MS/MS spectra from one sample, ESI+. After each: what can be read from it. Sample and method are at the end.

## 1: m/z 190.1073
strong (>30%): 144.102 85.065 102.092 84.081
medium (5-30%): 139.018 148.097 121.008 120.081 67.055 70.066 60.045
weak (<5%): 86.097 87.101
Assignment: By mass alone: 148.097 C6H14NO3+, 144.102 C7H14NO2+, 102.092 C5H12NO+, 85.065 C5H9O+, 84.081 C5H10N+. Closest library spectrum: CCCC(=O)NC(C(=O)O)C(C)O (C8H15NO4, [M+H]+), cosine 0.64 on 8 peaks; too weak to name it. Retention 0.5 min.

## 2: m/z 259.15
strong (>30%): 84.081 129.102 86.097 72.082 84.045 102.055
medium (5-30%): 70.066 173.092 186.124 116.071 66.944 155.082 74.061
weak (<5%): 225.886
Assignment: By mass alone: 86.097 C5H12N+, 84.081 C5H10N+, 84.045 C4H6NO+. Retention 0.7 min.

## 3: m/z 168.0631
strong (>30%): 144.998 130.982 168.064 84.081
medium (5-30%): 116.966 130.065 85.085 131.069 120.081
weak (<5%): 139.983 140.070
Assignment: By mass alone: 84.081 C5H10N+. Retention 0.7 min.

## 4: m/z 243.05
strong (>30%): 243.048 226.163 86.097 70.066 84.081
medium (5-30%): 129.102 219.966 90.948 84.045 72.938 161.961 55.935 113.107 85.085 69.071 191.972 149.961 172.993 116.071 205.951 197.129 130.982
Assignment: No confident match or formula. Retention 0.9 min.

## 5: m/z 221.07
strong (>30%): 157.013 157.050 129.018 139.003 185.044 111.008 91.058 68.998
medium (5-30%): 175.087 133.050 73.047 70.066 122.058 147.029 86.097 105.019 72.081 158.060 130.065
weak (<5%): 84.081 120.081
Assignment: By mass alone: 130.065 C9H8N+, 86.097 C5H12N+. Retention 0.9 min.

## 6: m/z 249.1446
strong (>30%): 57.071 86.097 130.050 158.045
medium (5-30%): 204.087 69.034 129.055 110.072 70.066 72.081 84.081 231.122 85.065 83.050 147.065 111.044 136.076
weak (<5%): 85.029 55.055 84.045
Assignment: By mass alone: 147.065 C6H11O4+, 130.050 C5H8NO3+, 129.055 C6H9O3+, 111.044 C6H7O2+, 110.072 C5H8N3+, 85.065 C5H9O+, 84.081 C5H10N+, 83.050 C5H7O+. Retention 1.2 min.

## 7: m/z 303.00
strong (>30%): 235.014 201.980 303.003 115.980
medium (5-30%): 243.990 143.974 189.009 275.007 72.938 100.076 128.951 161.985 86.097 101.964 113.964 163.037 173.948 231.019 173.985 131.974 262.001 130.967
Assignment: By mass alone: 100.076 C5H10NO+, 86.097 C5H12N+. Retention 1.2 min.

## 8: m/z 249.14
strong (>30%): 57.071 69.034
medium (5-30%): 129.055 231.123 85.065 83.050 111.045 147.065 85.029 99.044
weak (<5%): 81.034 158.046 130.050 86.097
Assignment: Not annotated. Retention 1.2 min.

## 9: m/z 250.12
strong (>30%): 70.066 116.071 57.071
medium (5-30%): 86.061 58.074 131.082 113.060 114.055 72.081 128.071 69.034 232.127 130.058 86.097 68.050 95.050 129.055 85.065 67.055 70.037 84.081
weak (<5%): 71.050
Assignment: By mass alone: 131.082 C5H11N2O2+, 129.055 C6H9O3+, 128.071 C6H10NO2+, 116.071 C5H10NO2+, 114.055 C5H8NO2+, 113.060 C6H9O2+, 95.050 C6H7O+, 86.097 C5H12N+, 86.061 C4H8NO+, 85.065 C5H9O+, 84.081 C5H10N+. Retention 1.4 min.

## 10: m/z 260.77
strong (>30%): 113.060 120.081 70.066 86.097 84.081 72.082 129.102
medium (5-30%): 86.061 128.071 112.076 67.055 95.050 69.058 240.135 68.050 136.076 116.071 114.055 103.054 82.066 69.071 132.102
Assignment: Unassigned. Retention 1.6 min.

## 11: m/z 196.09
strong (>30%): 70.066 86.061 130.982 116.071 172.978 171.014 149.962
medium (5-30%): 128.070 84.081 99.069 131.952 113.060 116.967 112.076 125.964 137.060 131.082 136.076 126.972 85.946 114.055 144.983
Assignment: By mass alone: 84.081 C5H10N+. Retention 1.9 min.

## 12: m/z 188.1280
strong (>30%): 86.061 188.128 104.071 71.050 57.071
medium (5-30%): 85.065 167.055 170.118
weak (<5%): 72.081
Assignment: By mass alone: 170.118 C9H16NO2+, 104.071 C4H10NO2+, 86.061 C4H8NO+, 85.065 C5H9O+. Retention 2.1 min.

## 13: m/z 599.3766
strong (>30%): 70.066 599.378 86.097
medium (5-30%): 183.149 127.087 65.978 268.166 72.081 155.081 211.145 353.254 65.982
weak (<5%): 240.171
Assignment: By mass alone: 127.087 C6H11N2O+, 86.097 C5H12N+, 72.081 C4H10N+. Retention 2.3 min.

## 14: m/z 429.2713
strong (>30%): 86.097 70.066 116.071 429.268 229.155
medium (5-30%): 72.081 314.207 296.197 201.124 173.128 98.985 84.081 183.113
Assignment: By mass alone: 173.128 C8H17N2O2+, 116.071 C5H10NO2+, 86.097 C5H12N+, 84.081 C5H10N+, 72.081 C4H10N+. Retention 2.3 min.

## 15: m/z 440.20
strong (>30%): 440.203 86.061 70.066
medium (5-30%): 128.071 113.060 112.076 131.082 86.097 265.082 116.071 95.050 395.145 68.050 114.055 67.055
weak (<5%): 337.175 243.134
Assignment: By mass alone: 131.082 C5H11N2O2+, 128.071 C6H10NO2+, 116.071 C5H10NO2+, 114.055 C5H8NO2+, 113.060 C6H9O2+, 112.076 C6H10NO+, 95.050 C6H7O+, 86.097 C5H12N+, 86.061 C4H8NO+. Retention 2.4 min.

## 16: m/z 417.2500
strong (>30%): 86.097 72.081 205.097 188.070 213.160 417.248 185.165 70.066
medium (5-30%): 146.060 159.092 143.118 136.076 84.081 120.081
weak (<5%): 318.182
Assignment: By mass alone: 159.092 C10H11N2+, 146.060 C9H8NO+, 143.118 C7H15N2O+, 136.076 C8H10NO+, 120.081 C8H10N+, 86.097 C5H12N+, 84.081 C5H10N+. Retention 2.5 min.

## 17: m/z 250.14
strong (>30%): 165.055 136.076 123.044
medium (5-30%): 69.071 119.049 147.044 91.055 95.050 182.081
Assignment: By mass alone: 95.050 C6H7O+. Retention 2.5 min.

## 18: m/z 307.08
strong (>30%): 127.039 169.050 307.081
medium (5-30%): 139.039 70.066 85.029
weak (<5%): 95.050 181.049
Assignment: By mass alone: 139.039 C7H7O3+, 127.039 C6H7O3+, 85.029 C4H5O2+. Retention 2.6 min.

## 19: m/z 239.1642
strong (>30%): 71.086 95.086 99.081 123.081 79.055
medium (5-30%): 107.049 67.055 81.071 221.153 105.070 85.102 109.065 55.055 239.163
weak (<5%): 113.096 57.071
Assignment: By mass alone: 123.081 C8H11O+, 109.065 C7H9O+, 107.049 C7H7O+, 105.070 C8H9+, 99.081 C6H11O+, 95.086 C7H11+, 85.102 C6H13+, 81.071 C6H9+, 79.055 C6H7+. Retention 2.7 min.

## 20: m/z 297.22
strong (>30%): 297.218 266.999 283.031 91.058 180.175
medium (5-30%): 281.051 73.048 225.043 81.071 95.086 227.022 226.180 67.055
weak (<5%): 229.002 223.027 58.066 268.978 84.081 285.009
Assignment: By mass alone: 95.086 C7H11+, 84.081 C5H10N+. Retention 2.8 min.

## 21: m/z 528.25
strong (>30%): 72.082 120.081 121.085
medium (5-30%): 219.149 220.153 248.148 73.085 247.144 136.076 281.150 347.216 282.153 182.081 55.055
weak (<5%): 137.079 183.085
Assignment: By mass alone: 136.076 C8H10NO+, 120.081 C8H10N+. Retention 2.9 min.

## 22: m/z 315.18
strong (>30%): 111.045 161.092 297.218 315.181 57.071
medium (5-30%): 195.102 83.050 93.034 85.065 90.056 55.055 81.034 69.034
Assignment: By mass alone: 111.045 C6H7O2+, 93.034 C6H5O+, 85.065 C5H9O+, 81.034 C5H5O+. Retention 2.9 min.

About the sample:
Sample origin: Penicillium viridicatum
MS platform: Q Exactive Plus
Preparation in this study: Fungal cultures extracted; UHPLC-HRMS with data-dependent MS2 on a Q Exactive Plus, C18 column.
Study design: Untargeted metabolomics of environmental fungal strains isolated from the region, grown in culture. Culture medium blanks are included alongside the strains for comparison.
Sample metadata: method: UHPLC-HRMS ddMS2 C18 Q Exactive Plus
Dataset: environmental fungi dataset 01
